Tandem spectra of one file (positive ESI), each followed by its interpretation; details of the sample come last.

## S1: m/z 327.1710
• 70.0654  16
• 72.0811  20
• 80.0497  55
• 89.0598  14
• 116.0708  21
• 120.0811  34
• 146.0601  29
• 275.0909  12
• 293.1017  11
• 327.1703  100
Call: Tentative formulas, best first: C19H23N2O3+, score 0.62. If right, neutral C19H22N2O3, [M+H]+. If C19H23N2O3+: fragments: 146.0601 C9H8NO+, 120.0811 C8H10N+, 116.0708 C5H10NO2+, 80.0497 C5H6N+, 72.0811 C4H10N+, 70.0654 C4H8N+. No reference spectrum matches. Eluted at 2.5 min.

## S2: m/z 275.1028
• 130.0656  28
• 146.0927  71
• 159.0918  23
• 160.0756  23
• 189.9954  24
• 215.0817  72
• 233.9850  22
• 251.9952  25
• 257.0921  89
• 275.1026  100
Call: Likely formula C14H14N2O4 ([M+H]+, ion C14H15N2O4+). Eluted at 2.5 min.
Fragment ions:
130.0656 = C9H8N+
159.0918 = C10H11N2+
160.0756 = C10H10NO+
215.0817 = C12H11N2O2+ (loss of C2H4O2)
257.0921 = C14H13N2O3+ (loss of H2O)
275.1026 = C14H15N2O4+ (precursor)

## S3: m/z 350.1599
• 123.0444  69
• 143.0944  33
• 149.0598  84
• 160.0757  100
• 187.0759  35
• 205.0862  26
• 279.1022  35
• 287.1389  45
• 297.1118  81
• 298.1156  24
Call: Likely formula C18H23NO6 ([M+H]+, ion C18H24NO6+). Eluted at 2.6 min.
Fragment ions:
123.0444 = C7H7O2+
149.0598 = C9H9O2+
160.0757 = C10H10NO+
187.0759 = C12H11O2+
205.0862 = C12H13O3+
279.1022 = C18H15O3+ (loss of H9NO3)
297.1118 = C18H17O4+ (loss of 2 H2O + NH3)

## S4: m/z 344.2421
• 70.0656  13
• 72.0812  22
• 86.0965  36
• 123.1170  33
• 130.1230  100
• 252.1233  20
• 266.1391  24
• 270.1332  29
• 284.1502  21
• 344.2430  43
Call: Likely formula C18H33NO5 ([M+H]+, ion C18H34NO5+). A better scan would help confirm this. Eluted at 2.8 min.
Fragment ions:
70.0656 = C4H8N+
72.0812 = C4H10N+
86.0965 = C5H12N+
123.1170 = C9H15+
130.1230 = C7H16NO+
344.2430 = C18H34NO5+ (precursor)

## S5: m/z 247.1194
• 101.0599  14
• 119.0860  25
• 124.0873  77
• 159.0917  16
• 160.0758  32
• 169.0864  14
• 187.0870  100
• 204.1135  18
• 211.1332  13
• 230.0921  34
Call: Likely formula C12H14N4O2 ([M+H]+, ion C12H15N4O2+). A better scan would help confirm this. Eluted at 2.8 min.
Structure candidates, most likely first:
2-amino-N-carbamoyl-3-(1H-indol-3-yl)propanamide, NC(=O)NC(=O)C(N)Cc1c[nH]c2ccccc12 as [M+H]+ (12%)
2-imino-5-(1H-indol-3-ylmethyl)-5H-1,3-oxazol-4-ol, N=C1N=C(O)C(Cc2c[nH]c3ccccc23)O1 as [M+NH4]+ (7%)
none of these (81%)
Fragment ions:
101.0599 = C5H9O2+
119.0860 = C9H11+
124.0873 = C6H10N3+
159.0917 = C10H11N2+ (loss of C2H4N2O2)
160.0758 = C10H10NO+ (loss of C2H5N3O)
187.0870 = C11H11N2O+ (loss of CH4N2O)
204.1135 = C11H14N3O+ (loss of HNCO)
230.0921 = C12H12N3O2+ (loss of NH3)

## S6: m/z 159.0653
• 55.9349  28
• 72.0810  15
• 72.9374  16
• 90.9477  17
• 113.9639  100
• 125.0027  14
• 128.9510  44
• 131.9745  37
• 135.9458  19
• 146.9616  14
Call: Tentative composition C7H11O4+. May be an in-source fragment. Some main peaks are unassigned, so the spectrum may be mixed. Eluted at 2.9 min.

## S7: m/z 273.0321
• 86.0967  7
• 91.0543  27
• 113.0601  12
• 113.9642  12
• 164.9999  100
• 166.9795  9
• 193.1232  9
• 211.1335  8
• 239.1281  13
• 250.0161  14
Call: Low-mass fragments fit 91.0543 C7H7+. Possible markers: 91.0543 (benzyl or tropylium). No formula scored well. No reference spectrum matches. Eluted at 2.9 min.

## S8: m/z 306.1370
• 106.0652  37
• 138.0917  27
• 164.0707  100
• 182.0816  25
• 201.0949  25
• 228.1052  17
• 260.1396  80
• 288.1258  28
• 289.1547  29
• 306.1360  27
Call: Likely formula C13H23NO5S ([M+H]+, ion C13H24NO5S+). A better scan would help confirm this. Eluted at 2.9 min.
Fragment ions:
106.0652 = C7H8N+
138.0917 = C8H12NO+
164.0707 = C9H10NO2+
182.0816 = C9H12NO3+
201.0949 = C10H17O2S+
228.1052 = C11H18NO2S+ (loss of C2H6O3)
288.1258 = C13H22NO4S+ (loss of H2O)
306.1360 = C13H24NO5S+ (precursor)

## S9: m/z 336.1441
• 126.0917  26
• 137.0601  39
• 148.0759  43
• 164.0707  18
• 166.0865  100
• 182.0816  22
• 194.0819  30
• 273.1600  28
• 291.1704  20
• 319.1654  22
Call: Likely formula C17H21NO6 ([M+H]+, ion C17H22NO6+). Eluted at 2.9 min.
Fragment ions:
126.0917 = C7H12NO+
137.0601 = C8H9O2+
148.0759 = C9H10NO+
164.0707 = C9H10NO2+
166.0865 = C9H12NO2+
182.0816 = C9H12NO3+
194.0819 = C10H12NO3+

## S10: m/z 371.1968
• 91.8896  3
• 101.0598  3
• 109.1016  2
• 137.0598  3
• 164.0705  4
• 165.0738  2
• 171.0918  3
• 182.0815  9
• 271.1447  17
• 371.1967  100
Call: Tentative composition C21H27N2O4+. Eluted at 3.0 min.
Fragment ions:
101.0598 = C5H9O2+
109.1016 = C8H13+
137.0598 = C8H9O2+
164.0705 = C9H10NO2+
171.0918 = C11H11N2+
182.0815 = C9H12NO3+
271.1447 = C16H19N2O2+
371.1967 = C21H27N2O4+ (precursor)

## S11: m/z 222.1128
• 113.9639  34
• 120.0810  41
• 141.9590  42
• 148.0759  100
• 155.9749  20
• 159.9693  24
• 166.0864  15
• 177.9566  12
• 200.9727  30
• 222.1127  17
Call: Likely formula C12H15NO3 ([M+H]+, ion C12H16NO3+). Eluted at 3.0 min.

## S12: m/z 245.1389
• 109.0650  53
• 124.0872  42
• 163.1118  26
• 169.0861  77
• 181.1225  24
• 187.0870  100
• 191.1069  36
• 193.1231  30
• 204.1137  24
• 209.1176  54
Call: Losses from the precursor: 2 H2O to 209.1176, 3 H2O to 191.1069, CH2O2 + H2O to 181.1225. Low-mass fragments fit 169.0861 C9H13O3+, 124.0872 C6H10N3+, 109.0650 C7H9O+. No formula scored well. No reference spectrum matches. Eluted at 3.0 min.

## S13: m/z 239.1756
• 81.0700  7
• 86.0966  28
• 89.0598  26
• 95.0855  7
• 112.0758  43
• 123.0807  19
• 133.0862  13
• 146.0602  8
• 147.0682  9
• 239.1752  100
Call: Tentative composition C13H23N2O2+. Another ion of the same compound would help confirm this. Eluted at 3.0 min.
Fragment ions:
81.0700 = C6H9+
86.0966 = C5H12N+
95.0855 = C7H11+
112.0758 = C6H10NO+
123.0807 = C8H11O+
239.1752 = C13H23N2O2+ (precursor)

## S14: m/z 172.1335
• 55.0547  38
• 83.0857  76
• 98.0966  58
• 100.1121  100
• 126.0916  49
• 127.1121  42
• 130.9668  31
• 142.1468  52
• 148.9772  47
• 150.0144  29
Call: Likely formula C9H17NO2 ([M+H]+, ion C9H18NO2+). Eluted at 3.1 min.
Fragment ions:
55.0547 = C4H7+
83.0857 = C6H11+ (loss of C3H7NO2)
98.0966 = C6H12N+ (loss of C3H6O2)
100.1121 = C6H14N+ (loss of C3H4O2)
126.0916 = C7H12NO+ (loss of C2H6O)
127.1121 = C8H15O+ (loss of CH3NO)

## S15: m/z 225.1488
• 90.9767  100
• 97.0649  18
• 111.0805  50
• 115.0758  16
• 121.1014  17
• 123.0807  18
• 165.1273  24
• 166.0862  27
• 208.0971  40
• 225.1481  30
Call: Losses from the precursor: C2H4O2 to 165.1273. Low-mass fragments fit 165.1273 C11H17O+, 123.0807 C8H11O+, 121.1014 C9H13+, 115.0758 C6H11O2+, 111.0805 C7H11O+, 97.0649 C6H9O+. No formula scored well. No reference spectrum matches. Eluted at 3.1 min.
